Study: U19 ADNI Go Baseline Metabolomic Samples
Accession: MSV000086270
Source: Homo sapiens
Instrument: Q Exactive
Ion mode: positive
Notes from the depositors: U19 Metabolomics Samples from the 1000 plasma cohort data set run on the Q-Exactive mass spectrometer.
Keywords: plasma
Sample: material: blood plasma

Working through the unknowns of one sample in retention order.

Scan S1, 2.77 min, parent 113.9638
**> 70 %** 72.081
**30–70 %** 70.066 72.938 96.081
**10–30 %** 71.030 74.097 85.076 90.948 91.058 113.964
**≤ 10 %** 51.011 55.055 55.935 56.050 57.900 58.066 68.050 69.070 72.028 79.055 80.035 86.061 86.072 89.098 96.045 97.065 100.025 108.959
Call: Not annotated.

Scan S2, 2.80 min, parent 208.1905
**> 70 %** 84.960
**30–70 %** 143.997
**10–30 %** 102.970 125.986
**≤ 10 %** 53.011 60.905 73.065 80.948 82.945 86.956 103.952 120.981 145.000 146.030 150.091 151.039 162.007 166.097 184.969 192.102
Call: Ion formula probably C10H26NO3+. This ion alone may not settle the call. Some main peaks are unassigned, so the spectrum may be mixed.

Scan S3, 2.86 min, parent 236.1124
**> 70 %** 159.065 [C7H11O4+]
**10–30 %** 90.977 160.068 172.977
**≤ 10 %** 54.050 56.889 57.034 [C3H5O+] 65.958 69.982 141.939 190.988 198.921
Call: Likely triacetin, CC(=O)OCC(COC(C)=O)OC(C)=O (C9H14O6, [M+NH4]+). A better scan would help confirm this. Confidence 0.76.
Ranked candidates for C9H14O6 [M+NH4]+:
  triacetin, CC(=O)OCC(COC(C)=O)OC(C)=O, p=0.76
  none of these, p=0.24

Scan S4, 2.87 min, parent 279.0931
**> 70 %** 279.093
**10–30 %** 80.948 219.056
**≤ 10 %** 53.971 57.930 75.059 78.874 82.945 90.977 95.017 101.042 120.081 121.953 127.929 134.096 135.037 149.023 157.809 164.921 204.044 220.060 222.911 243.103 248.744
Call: Composition C18H16OP+; not identified further. A better scan would help confirm this.

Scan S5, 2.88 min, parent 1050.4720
**> 70 %** 120.081 [C8H10N+]
**10–30 %** 86.097 [C5H12N+] 88.040 [C3H6NO2+] 235.107 [C12H15N2O3+] 284.087 [C11H14N3O6+]
**≤ 10 %** 72.081 [C4H10N+] 100.108 102.055 [C4H8NO2+] 121.084 129.102 [C6H13N2O+] 155.081 [C7H11N2O2+] 169.061 [C7H9N2O3+] 173.092 [C7H13N2O3+] 175.107 [C7H15N2O3+] 185.128 [C9H17N2O2+] 198.087 [C8H12N3O3+] 201.086 [C8H13N2O4+] 233.164 [C14H21N2O+] 261.159 [C15H21N2O2+] 263.102 [C13H15N2O4+] 271.107 272.960 403.159 468.377 838.276 852.860 881.586 1009.932
Call: Ion formula probably C45H68N11O18+. Confidence 0.60.

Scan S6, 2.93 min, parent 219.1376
**> 70 %** 177.091 [C11H13O2+]
**30–70 %** 82.945 90.977 219.138 [C14H19O2+ precursor]
**10–30 %** 163.075 [C10H11O2+] 164.083 [C10H12O2+•]
**≤ 10 %** 55.055 67.086 80.948 94.947 109.101 121.065 123.080 135.044 [C8H7O2+] 140.119 149.096 151.082 154.090 159.080 159.142 178.094 184.167 191.107 [C12H15O2+]
Call: Likely formula C14H18O2 ([M+H]+, ion C14H19O2+). Confidence 0.74.
Ranked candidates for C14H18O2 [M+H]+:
  2,2,7,7-tetramethyl-3,6-dihydrofuro[3,2-g][1]benzofuran, CC1(C)Cc2ccc3c(c2O1)OC(C)(C)C3, p=0.37
  2,2-dimethyl-7-(2-methylprop-2-enoxy)-3H-1-benzofuran, C=C(C)COc1cccc2c1OC(C)(C)C2, p=0.16
  3,8-dimethyl-2,3,4,7,8,9-hexahydropyrano[2,3-g]chromene, CC1COc2cc3c(cc2C1)OCC(C)C3, p=0.06
  none of these, p=0.41

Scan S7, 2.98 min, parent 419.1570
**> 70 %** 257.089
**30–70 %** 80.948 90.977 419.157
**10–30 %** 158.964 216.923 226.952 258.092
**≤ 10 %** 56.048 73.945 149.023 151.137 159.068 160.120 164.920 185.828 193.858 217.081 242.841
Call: [M+Na]+ of C22H24N2O5; a weak lead is Benazeprilat, O=C(O)CN1C(=O)C(NC(CCc2ccccc2)C(=O)O)CCc2ccccc21 or something close to it.

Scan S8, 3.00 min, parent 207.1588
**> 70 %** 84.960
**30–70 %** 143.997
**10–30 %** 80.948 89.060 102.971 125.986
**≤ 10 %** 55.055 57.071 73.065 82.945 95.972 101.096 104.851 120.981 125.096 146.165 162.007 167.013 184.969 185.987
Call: Ion formula probably C10H23O4+. This spectrum alone may not be enough to confirm it. Some main peaks are unassigned, so the spectrum may be mixed.

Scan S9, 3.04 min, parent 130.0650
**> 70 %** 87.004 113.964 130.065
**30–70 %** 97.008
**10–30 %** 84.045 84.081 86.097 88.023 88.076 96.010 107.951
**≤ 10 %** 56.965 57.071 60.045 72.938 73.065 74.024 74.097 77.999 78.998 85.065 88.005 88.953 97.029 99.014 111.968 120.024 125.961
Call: Composition C9H8N+; not identified further. Possibly formed in the source. Some main peaks are unassigned, so the spectrum may be mixed.

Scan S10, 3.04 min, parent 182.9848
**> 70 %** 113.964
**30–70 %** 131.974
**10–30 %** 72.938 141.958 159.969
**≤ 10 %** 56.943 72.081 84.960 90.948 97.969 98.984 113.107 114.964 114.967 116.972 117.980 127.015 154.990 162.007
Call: Likely inorganic or metal-containing ion. Confidence 0.80.

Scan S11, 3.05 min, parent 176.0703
**> 70 %** 130.065 [C9H8N+ indolylmethyl (quinolinium)]
**10–30 %** 59.050 60.045 [C2H6NO+] 88.022 106.992 125.002 128.951
**≤ 10 %** 55.935 62.983 87.981 90.948 97.008 119.049 131.068 131.974 135.945 138.034 146.961 148.018 158.003 166.066 176.070 [C10H10NO2+ precursor]
Call: Likely Indole-3-acetic acid, O=C(O)Cc1c[nH]c2ccccc12 (C10H9NO2, [M+H]+). Class: Indoles and derivatives. Confidence 0.80.
Ranked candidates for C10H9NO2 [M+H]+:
  Indole-3-acetic acid, O=C(O)Cc1c[nH]c2ccccc12, p=0.80
  none of these, p=0.20

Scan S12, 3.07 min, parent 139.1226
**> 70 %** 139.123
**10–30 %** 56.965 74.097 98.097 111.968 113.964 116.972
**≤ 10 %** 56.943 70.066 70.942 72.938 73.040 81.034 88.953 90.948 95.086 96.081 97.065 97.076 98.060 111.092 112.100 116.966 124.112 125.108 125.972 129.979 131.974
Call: Ion formula probably C8H15N2+. This spectrum alone may not be enough to confirm it.

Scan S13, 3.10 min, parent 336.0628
**> 70 %** 286.026 [C15H9ClNO3+]
**10–30 %** 80.948 258.031 [C14H9ClNO2+] 287.029 288.023 318.052 [C16H13ClNO4+] 336.062 [C16H15ClNO5+ precursor]
**≤ 10 %** 53.921 58.929 58.934 70.979 82.945 90.977 120.038 130.031 131.032 140.075 141.166 173.081 197.809 218.951 230.037 260.028 268.924 319.055
Call: Likely formula C16H14ClNO5 ([M+H]+, ion C16H15ClNO5+). Confidence 0.89.
Ranked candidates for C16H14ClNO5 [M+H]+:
  COC(=O)c1c(C)nc(CO)c(C(=O)O)c1-c1ccccc1Cl, p=0.43
  COC(=O)c1c(CO)nc(C)c(C(=O)O)c1-c1ccccc1Cl (in silico), p=0.04
  COCC(=O)N(c1ccccc1O)c1cc(Cl)ccc1C(=O)O, p=0.04
  none of these, p=0.49

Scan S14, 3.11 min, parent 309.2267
**> 70 %** 59.050 [C3H7O+]
**10–30 %** 80.948 117.091 [C6H13O2+] 164.920
**≤ 10 %** 60.053 92.951 101.882 106.951 136.067 228.105 241.071
Call: [M+H]+ of C15H32O6; best candidate, uncertain: PPG (5), CC(O)COC(C)COC(C)COC(C)COC(C)CO. Class: Organooxygen compounds. A better scan would help confirm this. Confidence 0.53.
Ranked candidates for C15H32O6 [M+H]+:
  PPG (5), CC(O)COC(C)COC(C)COC(C)COC(C)CO, p=0.53
  CC(O)COC(C)COCC(C)OCC(C)OCC(C)O, p=0.06
  none of these, p=0.41

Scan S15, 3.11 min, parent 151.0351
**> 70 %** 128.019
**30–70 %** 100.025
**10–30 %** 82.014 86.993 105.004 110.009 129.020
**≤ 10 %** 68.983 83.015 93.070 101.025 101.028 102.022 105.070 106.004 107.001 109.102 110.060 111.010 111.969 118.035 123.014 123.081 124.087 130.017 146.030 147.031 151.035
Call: Probably not a sample metabolite as such: magnesium adduct ion, MgC5H7N2O2+. Confidence 0.79.
